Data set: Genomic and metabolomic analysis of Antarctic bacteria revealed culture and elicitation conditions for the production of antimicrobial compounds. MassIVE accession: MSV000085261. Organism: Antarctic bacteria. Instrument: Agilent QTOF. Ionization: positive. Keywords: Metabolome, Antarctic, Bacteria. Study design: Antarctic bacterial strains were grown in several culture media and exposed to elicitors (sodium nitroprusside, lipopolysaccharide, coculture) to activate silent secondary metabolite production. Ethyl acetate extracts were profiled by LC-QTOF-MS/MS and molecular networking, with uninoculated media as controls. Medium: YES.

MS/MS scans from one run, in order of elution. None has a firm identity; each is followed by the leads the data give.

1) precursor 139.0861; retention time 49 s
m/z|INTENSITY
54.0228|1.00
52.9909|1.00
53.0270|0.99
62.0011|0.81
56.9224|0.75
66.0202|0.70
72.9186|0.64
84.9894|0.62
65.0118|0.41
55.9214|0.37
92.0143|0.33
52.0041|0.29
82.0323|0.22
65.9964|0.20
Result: Best ion formula, uncertain: C7H11N2O+. Much of the strong signal is not assigned to this ion.

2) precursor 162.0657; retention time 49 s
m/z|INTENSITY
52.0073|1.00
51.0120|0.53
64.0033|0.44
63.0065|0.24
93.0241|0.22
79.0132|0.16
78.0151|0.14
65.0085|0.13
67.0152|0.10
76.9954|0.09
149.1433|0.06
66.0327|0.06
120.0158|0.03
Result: Ion formula C8H8N3O+; adduct and structure open. A better scan would help confirm this. Much of the strong signal is not assigned to this ion.

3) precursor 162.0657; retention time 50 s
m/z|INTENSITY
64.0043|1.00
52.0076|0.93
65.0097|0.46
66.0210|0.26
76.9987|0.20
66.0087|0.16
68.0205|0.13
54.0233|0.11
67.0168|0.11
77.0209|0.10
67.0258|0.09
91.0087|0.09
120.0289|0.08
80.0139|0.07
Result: Best ion formula, uncertain: C8H8N3O+. A better scan would help confirm this. Much of the strong signal is not assigned to this ion.

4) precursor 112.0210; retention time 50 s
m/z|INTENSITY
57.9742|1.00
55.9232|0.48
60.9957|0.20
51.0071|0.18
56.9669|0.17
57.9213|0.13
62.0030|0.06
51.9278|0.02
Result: Likely inorganic or metal-containing ion.

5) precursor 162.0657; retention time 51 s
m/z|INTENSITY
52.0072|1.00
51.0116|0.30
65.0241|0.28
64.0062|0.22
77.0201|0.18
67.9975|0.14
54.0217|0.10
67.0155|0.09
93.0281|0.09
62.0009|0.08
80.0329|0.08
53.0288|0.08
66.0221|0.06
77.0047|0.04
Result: Best ion formula, uncertain: C8H8N3O+. A better scan would help confirm this. Much of the strong signal is not assigned to this ion.

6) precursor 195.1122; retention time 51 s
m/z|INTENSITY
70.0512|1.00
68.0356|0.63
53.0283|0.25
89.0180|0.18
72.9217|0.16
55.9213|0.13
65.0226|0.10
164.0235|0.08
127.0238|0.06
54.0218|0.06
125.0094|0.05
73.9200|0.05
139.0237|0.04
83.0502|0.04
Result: Best ion formula, uncertain: C10H15N2O2+.

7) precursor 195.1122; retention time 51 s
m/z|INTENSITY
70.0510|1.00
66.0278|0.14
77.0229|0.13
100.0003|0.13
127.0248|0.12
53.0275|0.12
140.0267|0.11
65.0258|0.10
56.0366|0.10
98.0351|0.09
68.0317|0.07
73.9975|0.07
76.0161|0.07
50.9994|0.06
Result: C10H15N2O2+; most likely C10H14N2O2 as [M+H]+. No structure assigned. A better scan would help confirm this.

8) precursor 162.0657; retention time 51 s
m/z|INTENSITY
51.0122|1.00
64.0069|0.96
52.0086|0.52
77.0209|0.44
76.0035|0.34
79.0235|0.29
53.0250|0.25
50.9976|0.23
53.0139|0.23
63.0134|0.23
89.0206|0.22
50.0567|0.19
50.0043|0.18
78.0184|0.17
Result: Ion formula C8H8N3O+; adduct and structure open. A better scan would help confirm this. Much of the strong signal is not assigned to this ion.
